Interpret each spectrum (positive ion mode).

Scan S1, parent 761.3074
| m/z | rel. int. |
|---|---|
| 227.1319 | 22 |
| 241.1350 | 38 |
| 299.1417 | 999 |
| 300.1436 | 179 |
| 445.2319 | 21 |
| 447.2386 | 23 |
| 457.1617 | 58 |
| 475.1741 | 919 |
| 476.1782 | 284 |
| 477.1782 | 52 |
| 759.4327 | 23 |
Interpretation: Ion formula probably C39H45N4O12+. RT 335 s.
Possible structures for C39H44N4O12 [M+H]+ (probability): 0.30 Bilirubin glucuronide, C=CC1=C(C)C(=Cc2[nH]c(Cc3[nH]c(C=C4NC(=O)C(C)=C4C=C)c(C)c3CCC(=O)O)c(CCC(=O)OC3OC(C(=O)O)C(O)C(O)C3O)c2C)NC1=O | 0.12 mono(glucosyluronic acid)bilirubin, C=CC1=C(C)C(=Cc2[nH]c(Cc3[nH]c(C=C4NC(=O)C(C)=C4C=C)c(C)c3CCC(=O)OC3OC(C(=O)O)C(O)C(O)C3O)c(CCC(=O)O)c2C)NC1=O | 0.08 C=CC1=C(C)C(=Cc2[nH]c(Cc3[nH]c(C=C4NC(=O)C(C)=C4C=C)c(C)c3CCC(=O)O)c(CCC(=O)OC3C(O)OC(C(=O)O)C(O)C3O)c2C)NC1=O | 0.50 none of these

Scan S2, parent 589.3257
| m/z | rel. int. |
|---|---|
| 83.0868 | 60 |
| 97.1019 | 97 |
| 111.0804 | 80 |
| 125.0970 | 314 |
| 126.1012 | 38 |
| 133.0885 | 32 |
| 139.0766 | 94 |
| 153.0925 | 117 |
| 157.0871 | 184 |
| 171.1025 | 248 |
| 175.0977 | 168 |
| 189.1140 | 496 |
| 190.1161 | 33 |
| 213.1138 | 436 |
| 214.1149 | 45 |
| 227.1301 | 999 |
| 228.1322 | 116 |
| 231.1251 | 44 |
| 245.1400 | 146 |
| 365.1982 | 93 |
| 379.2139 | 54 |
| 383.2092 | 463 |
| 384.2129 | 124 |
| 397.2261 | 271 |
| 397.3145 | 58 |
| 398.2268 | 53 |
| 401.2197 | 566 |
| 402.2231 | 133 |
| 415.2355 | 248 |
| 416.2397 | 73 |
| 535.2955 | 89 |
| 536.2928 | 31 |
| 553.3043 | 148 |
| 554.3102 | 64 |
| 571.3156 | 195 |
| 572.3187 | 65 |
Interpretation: Ion formula probably C29H49O12+. RT 338 s.
Annotated peaks: m/z 83.0868 C6H11+ | m/z 97.1019 C7H13+ | m/z 111.0804 C7H11O+ | m/z 125.0970 C8H13O+ | m/z 139.0766 C8H11O2+ | m/z 153.0925 C9H13O2+ | m/z 157.0871 C8H13O3+ | m/z 171.1025 C9H15O3+ | m/z 175.0977 C8H15O4+ | m/z 189.1140 C9H17O4+ | m/z 213.1138 C11H17O4+ | m/z 227.1301 C12H19O4+ | m/z 231.1251 C11H19O5+ | m/z 245.1400 C12H21O5+ | m/z 365.1982 C20H29O6+ | m/z 379.2139 C21H31O6+ | m/z 383.2092 C20H31O7+ | m/z 397.2261 C21H33O7+ | m/z 397.3145 C27H41O2+ | m/z 401.2197 C20H33O8+ | m/z 415.2355 C21H35O8+ | m/z 535.2955 C29H43O9+ loss of 3 H2O | m/z 553.3043 C29H45O10+ loss of 2 H2O | m/z 571.3156 C29H47O11+ loss of H2O

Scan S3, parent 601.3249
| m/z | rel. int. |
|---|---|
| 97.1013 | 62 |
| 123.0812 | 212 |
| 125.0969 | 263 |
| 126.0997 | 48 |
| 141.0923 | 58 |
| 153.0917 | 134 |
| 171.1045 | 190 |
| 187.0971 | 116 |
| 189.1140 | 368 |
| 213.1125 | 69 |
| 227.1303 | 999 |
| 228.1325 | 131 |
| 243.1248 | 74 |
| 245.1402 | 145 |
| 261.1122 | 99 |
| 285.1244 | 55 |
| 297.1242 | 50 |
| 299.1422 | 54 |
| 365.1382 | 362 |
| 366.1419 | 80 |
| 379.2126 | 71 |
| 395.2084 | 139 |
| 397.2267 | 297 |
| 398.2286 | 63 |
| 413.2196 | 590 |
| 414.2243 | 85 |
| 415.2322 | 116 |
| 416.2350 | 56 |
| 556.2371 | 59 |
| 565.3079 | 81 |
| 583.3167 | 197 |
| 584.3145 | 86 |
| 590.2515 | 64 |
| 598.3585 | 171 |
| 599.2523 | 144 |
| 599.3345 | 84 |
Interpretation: Ion formula probably C30H49O12+. RT 341 s.
Annotated peaks: m/z 97.1013 C7H13+ | m/z 123.0812 C8H11O+ | m/z 125.0969 C8H13O+ | m/z 141.0923 C8H13O2+ | m/z 153.0917 C9H13O2+ | m/z 187.0971 C9H15O4+ | m/z 189.1140 C9H17O4+ | m/z 213.1125 C11H17O4+ | m/z 227.1303 C12H19O4+ | m/z 243.1248 C12H19O5+ | m/z 245.1402 C12H21O5+ | m/z 261.1122 C15H17O4+ | m/z 299.1422 C22H19O+ | m/z 379.2126 C21H31O6+ | m/z 395.2084 C21H31O7+ | m/z 397.2267 C21H33O7+ | m/z 413.2196 C21H33O8+ | m/z 415.2322 C21H35O8+ | m/z 565.3079 C30H45O10+ loss of 2 H2O | m/z 583.3167 C30H47O11+ loss of H2O

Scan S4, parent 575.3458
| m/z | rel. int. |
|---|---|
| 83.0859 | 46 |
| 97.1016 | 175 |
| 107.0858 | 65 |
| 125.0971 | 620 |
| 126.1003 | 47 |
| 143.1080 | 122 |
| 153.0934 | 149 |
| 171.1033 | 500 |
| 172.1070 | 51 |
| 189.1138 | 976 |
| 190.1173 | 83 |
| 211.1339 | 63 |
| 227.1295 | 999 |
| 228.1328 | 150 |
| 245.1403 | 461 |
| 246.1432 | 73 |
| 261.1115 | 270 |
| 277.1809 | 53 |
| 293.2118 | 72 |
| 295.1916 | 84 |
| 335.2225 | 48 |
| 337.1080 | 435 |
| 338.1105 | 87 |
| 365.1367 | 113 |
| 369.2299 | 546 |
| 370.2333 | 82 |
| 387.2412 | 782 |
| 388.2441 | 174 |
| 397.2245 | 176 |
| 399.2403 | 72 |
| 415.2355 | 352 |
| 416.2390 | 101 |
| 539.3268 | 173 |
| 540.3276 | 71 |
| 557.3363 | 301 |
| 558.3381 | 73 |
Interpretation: Ion formula probably C29H51O11+. RT 343 s.
Annotated peaks: m/z 83.0859 C6H11+ | m/z 97.1016 C7H13+ | m/z 107.0858 C8H11+ | m/z 125.0971 C8H13O+ | m/z 143.1080 C8H15O2+ | m/z 171.1033 C9H15O3+ | m/z 189.1138 C9H17O4+ | m/z 211.1339 C12H19O3+ | m/z 227.1295 C12H19O4+ | m/z 245.1403 C12H21O5+ | m/z 261.1115 C15H17O4+ | m/z 277.1809 C17H25O3+ | m/z 293.2118 C18H29O3+ | m/z 295.1916 C17H27O4+ | m/z 335.2225 C20H31O4+ | m/z 369.2299 C20H33O6+ | m/z 387.2412 C20H35O7+ | m/z 397.2245 C21H33O7+ | m/z 399.2403 C21H35O7+ | m/z 415.2355 C21H35O8+ | m/z 539.3268 C29H47O9+ loss of 2 H2O | m/z 557.3363 C29H49O10+ loss of H2O

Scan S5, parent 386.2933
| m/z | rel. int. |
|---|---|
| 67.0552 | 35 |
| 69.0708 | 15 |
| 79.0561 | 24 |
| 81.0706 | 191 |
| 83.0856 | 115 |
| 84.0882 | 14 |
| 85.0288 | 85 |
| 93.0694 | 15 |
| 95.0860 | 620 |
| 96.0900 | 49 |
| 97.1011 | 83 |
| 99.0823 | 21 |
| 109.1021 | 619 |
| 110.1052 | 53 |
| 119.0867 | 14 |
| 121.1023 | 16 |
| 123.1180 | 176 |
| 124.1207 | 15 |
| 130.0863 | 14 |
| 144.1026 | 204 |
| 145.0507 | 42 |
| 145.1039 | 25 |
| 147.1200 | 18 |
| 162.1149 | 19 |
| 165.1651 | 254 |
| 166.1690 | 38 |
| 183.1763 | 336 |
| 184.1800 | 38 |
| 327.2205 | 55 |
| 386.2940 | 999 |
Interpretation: Ion C21H40NO5+, likely [M+H]+ of C21H39NO5; structure open. RT 328 s.
Annotated peaks: m/z 67.0552 C5H7+ | m/z 81.0706 C6H9+ | m/z 83.0856 C6H11+ | m/z 85.0288 C4H5O2+ | m/z 95.0860 C7H11+ | m/z 97.1011 C7H13+ | m/z 109.1021 C8H13+ | m/z 123.1180 C9H15+ | m/z 144.1026 C7H14NO2+ | m/z 145.0507 C6H9O4+ | m/z 165.1651 C12H21+ | m/z 183.1763 C12H23O+ | m/z 327.2205 C18H31O5+ loss of C3H9N | m/z 386.2940 C21H40NO5+ (precursor)

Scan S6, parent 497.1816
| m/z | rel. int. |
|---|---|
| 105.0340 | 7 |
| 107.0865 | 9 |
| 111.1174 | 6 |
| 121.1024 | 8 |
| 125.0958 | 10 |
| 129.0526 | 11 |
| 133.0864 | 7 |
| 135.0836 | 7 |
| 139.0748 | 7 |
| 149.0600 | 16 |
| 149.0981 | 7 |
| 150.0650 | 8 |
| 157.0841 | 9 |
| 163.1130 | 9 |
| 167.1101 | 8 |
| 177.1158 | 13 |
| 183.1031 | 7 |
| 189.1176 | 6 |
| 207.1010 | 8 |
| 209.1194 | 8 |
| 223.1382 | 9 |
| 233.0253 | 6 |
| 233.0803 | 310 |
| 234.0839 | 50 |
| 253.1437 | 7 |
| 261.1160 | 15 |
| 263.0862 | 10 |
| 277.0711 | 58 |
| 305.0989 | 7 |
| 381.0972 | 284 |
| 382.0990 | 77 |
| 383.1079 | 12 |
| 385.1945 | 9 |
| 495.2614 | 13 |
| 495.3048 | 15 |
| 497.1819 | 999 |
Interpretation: Ion C25H30NaO9+, likely [M+Na]+ of C25H30O9; structure open. Likely class: Benzene and substituted derivatives. RT 341 s.
Annotated peaks: m/z 149.0600 C9H9O2+ | m/z 381.0972 C19H18NaO7+ | m/z 497.1819 C25H30NaO9+ (precursor)

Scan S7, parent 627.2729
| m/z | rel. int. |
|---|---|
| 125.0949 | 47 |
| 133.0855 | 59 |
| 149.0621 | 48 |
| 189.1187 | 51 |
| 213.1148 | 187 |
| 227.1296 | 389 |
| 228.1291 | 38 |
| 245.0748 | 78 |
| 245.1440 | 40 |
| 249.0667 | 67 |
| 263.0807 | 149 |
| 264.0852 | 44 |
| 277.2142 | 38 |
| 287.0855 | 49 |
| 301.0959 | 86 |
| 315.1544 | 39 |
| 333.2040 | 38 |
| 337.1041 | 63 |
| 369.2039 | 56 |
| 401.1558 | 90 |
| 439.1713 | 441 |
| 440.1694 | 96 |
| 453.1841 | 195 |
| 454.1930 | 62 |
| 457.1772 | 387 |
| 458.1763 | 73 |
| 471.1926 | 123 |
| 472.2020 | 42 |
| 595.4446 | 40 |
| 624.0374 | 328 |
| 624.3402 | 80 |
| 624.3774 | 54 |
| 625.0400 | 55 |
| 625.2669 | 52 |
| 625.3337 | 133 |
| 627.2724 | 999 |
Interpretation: Ion formula probably C36H39N2O8+. Another ion of the same compound would help confirm this. RT 338 s.
Annotated peaks: m/z 213.1148 C11H17O4+ | m/z 227.1296 C12H19O4+ | m/z 249.0667 C15H9N2O2+ | m/z 315.1544 C14H23N2O6+ | m/z 369.2039 C18H29N2O6+ | m/z 401.1558 C29H21O2+ | m/z 439.1713 C27H23N2O4+ | m/z 440.1694 C24H26NO7+ | m/z 457.1772 C27H25N2O5+ | m/z 471.1926 C28H27N2O5+

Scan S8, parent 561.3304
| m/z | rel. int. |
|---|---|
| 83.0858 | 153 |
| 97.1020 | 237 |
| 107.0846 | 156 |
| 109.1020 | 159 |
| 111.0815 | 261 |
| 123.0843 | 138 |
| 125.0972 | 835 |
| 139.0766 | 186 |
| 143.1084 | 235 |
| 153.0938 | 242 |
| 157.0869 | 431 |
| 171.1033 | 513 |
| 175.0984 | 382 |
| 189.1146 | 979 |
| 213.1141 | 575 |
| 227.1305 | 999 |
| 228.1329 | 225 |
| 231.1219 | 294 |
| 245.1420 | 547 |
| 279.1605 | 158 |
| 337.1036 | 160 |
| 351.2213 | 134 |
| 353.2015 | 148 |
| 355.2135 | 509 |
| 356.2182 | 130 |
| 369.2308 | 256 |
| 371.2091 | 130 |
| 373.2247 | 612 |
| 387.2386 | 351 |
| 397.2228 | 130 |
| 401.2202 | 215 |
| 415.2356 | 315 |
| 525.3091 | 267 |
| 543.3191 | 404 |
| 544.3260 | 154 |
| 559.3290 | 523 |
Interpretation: Ion formula probably C28H49O11+. RT 332 s.
Annotated peaks: m/z 83.0858 C6H11+ | m/z 97.1020 C7H13+ | m/z 107.0846 C8H11+ | m/z 109.1020 C8H13+ | m/z 111.0815 C7H11O+ | m/z 125.0972 C8H13O+ | m/z 139.0766 C8H11O2+ | m/z 143.1084 C8H15O2+ | m/z 157.0869 C8H13O3+ | m/z 171.1033 C9H15O3+ | m/z 175.0984 C8H15O4+ | m/z 189.1146 C9H17O4+ | m/z 213.1141 C11H17O4+ | m/z 227.1305 C12H19O4+ | m/z 231.1219 C11H19O5+ | m/z 279.1605 C16H23O4+ | m/z 351.2213 C20H31O5+ | m/z 355.2135 C19H31O6+ | m/z 369.2308 C20H33O6+ | m/z 371.2091 C19H31O7+ | m/z 373.2247 C19H33O7+ | m/z 387.2386 C20H35O7+ | m/z 397.2228 C21H33O7+ | m/z 401.2202 C20H33O8+ | m/z 415.2356 C21H35O8+ | m/z 525.3091 C28H45O9+ loss of 2 H2O | m/z 543.3191 C28H47O10+ loss of H2O

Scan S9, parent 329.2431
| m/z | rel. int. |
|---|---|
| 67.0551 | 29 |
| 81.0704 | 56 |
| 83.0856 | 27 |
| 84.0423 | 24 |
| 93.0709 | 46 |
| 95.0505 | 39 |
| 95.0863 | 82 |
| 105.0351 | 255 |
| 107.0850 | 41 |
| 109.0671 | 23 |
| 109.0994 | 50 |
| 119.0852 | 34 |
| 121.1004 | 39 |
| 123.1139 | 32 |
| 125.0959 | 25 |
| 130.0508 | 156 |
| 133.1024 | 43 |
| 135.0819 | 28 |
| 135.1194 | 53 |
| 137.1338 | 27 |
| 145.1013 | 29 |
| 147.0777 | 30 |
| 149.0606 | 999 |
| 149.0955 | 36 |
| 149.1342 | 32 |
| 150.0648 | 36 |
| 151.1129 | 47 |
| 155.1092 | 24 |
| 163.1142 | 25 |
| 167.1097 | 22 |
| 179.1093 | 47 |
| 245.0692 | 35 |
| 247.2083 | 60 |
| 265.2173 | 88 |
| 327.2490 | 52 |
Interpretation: Likely 5-amino-2-(dodecanoylamino)-5-oxopentanoic acid, CCCCCCCCCCCC(=O)NC(CCC(N)=O)C(=O)O or a close isomer (C17H32N2O4, [M+H]+). This scan alone may not settle the call. RT 333 s.
Annotated peaks: m/z 81.0704 C6H9+ | m/z 93.0709 C7H9+ | m/z 95.0863 C7H11+ | m/z 105.0351 C7H5O+ | m/z 107.0850 C8H11+ | m/z 130.0508 C5H8NO3+ | m/z 133.1024 C10H13+ | m/z 149.0606 C9H9O2+ | m/z 151.1129 C10H15O+
Possible structures for C17H32N2O4 [M+H]+ (probability): 0.43 5-amino-2-(dodecanoylamino)-5-oxopentanoic acid, CCCCCCCCCCCC(=O)NC(CCC(N)=O)C(=O)O | 0.57 none of these

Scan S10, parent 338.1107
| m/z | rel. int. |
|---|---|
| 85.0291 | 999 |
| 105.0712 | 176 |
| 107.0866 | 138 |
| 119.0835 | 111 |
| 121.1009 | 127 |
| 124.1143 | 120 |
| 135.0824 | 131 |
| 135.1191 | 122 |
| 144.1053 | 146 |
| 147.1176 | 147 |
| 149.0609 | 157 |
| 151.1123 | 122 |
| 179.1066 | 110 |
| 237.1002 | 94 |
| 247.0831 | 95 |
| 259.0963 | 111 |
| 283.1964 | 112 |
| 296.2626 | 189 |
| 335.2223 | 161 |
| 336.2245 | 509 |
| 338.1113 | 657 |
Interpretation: Small ions: 147.1176 C11H15+, 107.0866 C8H11+, 105.0712 C8H9+, 85.0291 C4H5O2+. RT 325 s.

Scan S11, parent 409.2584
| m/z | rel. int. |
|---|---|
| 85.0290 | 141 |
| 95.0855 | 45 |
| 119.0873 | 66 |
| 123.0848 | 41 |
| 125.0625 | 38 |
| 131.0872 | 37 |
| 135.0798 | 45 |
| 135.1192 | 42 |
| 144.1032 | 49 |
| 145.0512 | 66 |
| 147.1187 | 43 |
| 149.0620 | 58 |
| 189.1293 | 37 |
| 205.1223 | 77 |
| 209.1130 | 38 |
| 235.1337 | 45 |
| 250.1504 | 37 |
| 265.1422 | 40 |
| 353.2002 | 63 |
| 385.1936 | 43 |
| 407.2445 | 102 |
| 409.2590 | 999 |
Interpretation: Ion formula probably C23H37O6+. This scan alone may not settle the call. RT 331 s.
Annotated peaks: m/z 85.0290 C4H5O2+ | m/z 95.0855 C7H11+ | m/z 119.0873 C9H11+ | m/z 131.0872 C10H11+ | m/z 135.0798 C9H11O+ | m/z 145.0512 C6H9O4+ | m/z 147.1187 C11H15+ | m/z 189.1293 C13H17O+ | m/z 205.1223 C13H17O2+ | m/z 235.1337 C14H19O3+ | m/z 265.1422 C15H21O4+ | m/z 353.2002 C19H29O6+ loss of C4H8 | m/z 409.2590 C23H37O6+ (precursor)

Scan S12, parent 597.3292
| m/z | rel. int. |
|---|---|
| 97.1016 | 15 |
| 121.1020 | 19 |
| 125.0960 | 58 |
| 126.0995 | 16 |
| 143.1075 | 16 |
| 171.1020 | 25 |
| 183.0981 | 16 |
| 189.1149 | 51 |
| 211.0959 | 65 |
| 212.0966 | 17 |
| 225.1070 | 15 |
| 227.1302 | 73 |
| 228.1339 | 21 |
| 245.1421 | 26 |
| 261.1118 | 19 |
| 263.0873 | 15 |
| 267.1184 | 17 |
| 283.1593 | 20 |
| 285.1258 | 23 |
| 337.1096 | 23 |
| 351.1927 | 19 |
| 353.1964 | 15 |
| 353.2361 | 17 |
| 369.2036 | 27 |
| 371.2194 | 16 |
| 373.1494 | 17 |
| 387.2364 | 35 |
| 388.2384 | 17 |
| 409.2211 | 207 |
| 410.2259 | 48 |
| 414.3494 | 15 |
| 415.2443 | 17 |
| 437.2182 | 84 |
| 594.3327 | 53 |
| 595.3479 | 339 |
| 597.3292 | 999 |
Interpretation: The ion is C29H50NaO11+. Likely class: Glycerolipids. RT 344 s.
Annotated peaks: m/z 97.1016 C7H13+ | m/z 121.1020 C9H13+ | m/z 125.0960 C8H13O+ | m/z 143.1075 C8H15O2+ | m/z 171.1020 C9H15O3+ | m/z 227.1302 C12H19O4+ | m/z 263.0873 C21H11+ | m/z 267.1184 C21H15+ | m/z 337.1096 C11H22NaO10+ | m/z 353.2361 C20H33O5+ | m/z 371.2194 C21H32NaO4+ | m/z 415.2443 C23H36NaO5+ | m/z 437.2182 C21H34NaO8+ | m/z 597.3292 C29H50NaO11+ (precursor)

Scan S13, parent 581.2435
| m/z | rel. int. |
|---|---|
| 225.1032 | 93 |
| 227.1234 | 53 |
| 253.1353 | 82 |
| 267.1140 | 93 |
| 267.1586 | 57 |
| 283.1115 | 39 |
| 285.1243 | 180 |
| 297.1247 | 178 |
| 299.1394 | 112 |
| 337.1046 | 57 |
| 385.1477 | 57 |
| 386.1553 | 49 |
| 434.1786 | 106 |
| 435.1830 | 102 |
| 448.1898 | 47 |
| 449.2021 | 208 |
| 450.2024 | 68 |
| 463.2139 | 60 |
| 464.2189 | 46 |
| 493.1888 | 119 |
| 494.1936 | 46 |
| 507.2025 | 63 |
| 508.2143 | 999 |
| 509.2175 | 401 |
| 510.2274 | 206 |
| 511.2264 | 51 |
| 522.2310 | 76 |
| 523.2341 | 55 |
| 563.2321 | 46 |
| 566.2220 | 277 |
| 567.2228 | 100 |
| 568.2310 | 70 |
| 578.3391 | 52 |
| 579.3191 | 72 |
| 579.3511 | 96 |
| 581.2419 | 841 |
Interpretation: Ion C33H33N4O6+, likely [M+H]+ of C33H32N4O6; structure open. RT 348 s.
Annotated peaks: m/z 225.1032 C14H13N2O+ | m/z 227.1234 C7H19N2O6+ | m/z 253.1353 C16H17N2O+ | m/z 267.1140 C16H15N2O2+ | m/z 285.1243 C16H17N2O3+ | m/z 297.1247 C17H17N2O3+ | m/z 299.1394 C17H19N2O3+ | m/z 434.1786 C29H24NO3+ | m/z 435.1830 C27H23N4O2+ | m/z 449.2021 C28H25N4O2+ | m/z 493.1888 C29H25N4O4+ loss of C4H8O2 | m/z 507.2025 C30H27N4O4+ loss of C3H6O2 | m/z 508.2143 C32H30NO5+ loss of CH3N3O | m/z 510.2274 C32H32NO5+ loss of CHN3O | m/z 511.2264 C31H31N2O5+ loss of C2H2N2O | m/z 523.2341 C31H31N4O4+ loss of C2H2O2 | m/z 563.2321 C33H31N4O5+ loss of H2O | m/z 581.2419 C33H33N4O6+ (precursor)

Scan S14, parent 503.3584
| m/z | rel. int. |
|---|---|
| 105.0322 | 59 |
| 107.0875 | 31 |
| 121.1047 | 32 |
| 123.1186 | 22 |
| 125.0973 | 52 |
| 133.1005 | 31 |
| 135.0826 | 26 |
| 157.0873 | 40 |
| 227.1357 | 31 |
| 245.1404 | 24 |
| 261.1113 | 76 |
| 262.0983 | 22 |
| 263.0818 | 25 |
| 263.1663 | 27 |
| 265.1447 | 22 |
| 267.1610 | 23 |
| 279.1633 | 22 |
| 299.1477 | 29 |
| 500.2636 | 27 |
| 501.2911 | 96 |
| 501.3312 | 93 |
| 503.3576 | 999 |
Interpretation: Small ions: 123.1186 C9H15+, 107.0875 C8H11+. RT 336 s.

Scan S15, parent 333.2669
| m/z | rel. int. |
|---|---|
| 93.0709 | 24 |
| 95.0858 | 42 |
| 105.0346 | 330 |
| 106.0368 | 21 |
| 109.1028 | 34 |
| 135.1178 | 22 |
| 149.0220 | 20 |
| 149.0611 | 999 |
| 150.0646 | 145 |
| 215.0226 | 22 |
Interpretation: The ion is C18H37O5+. This scan alone may not settle the call. RT 330 s.

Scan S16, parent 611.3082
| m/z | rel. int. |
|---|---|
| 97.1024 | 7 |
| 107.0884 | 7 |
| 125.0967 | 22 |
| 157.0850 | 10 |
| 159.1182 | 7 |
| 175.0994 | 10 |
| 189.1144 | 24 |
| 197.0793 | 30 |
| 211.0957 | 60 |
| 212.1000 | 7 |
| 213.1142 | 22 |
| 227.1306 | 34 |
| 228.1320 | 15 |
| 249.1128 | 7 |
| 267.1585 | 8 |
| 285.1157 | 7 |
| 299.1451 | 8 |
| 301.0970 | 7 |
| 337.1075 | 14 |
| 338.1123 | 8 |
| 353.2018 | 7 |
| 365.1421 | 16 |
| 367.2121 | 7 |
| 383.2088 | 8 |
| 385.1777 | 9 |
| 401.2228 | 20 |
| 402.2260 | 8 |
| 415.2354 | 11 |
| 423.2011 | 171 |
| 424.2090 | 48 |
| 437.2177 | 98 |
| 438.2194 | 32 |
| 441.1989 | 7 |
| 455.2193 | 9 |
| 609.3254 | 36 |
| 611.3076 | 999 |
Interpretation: Ion formula probably C29H48NaO12+. RT 338 s.
Annotated peaks: m/z 125.0967 C8H13O+ | m/z 157.0850 C6H14NaO3+ | m/z 159.1182 C12H15+ | m/z 189.1144 C9H17O4+ | m/z 197.0793 C8H14NaO4+ | m/z 213.1142 C11H17O4+ | m/z 227.1306 C12H19O4+ | m/z 299.1451 C22H19O+ | m/z 365.1421 C13H26NaO10+ | m/z 611.3076 C29H48NaO12+ (precursor)

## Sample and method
Sample origin: Homo sapiens
Acquired on: maXis
Preparation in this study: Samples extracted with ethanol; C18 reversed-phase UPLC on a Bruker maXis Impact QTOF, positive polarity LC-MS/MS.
Material: feces
Clinical group: healthy late preterm infant
Method: C18 RP-UPLC maXis Impact positive mode
